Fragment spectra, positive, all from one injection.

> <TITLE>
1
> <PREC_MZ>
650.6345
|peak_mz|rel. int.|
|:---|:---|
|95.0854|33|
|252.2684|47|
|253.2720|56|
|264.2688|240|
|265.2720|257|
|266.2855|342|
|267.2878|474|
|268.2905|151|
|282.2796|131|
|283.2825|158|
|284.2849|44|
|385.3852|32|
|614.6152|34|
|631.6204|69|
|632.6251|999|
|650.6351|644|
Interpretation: Best ion formula, uncertain: C42H82NO3+. What was isolated is the M+2 isotope of that ion. Eluted at 62.9 min.

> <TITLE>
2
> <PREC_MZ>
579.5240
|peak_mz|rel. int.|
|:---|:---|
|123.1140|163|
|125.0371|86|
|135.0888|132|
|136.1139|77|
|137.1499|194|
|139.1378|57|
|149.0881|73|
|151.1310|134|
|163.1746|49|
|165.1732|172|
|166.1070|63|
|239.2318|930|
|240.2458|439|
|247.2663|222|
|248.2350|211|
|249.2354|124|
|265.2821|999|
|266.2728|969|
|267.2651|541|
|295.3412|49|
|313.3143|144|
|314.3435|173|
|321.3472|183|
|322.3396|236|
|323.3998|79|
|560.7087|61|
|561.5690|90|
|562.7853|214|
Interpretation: Best ion formula, uncertain: C37H69O4+. What was isolated is the M+2 isotope of that ion. Eluted at 72.5 min.

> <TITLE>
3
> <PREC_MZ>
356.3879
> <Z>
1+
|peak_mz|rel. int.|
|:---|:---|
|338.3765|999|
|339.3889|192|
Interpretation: The ion is C23H50NO+. Eluted at 74.0 min.

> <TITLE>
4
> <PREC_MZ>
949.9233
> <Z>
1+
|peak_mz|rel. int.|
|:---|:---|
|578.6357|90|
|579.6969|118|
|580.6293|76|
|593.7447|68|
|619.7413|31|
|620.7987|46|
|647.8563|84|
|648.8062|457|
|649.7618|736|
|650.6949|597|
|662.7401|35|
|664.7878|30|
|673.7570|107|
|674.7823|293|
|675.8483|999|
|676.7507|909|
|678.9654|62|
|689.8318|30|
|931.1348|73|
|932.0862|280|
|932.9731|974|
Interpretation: Best ion formula, uncertain: C60H121N2O5+. This ion alone may not settle the call. Eluted at 74.1 min.

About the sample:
Sample origin: Homo sapiens
Mass spectrometer: LTQ Orbitrap Velos
Study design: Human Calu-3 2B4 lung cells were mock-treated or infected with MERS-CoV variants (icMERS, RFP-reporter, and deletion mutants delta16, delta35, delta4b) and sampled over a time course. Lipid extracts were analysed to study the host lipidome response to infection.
Sample: material: Calu-3 2B4 cells; time: 0 hours; method: lipidomics, positive mode; treatment: mock infection
Title: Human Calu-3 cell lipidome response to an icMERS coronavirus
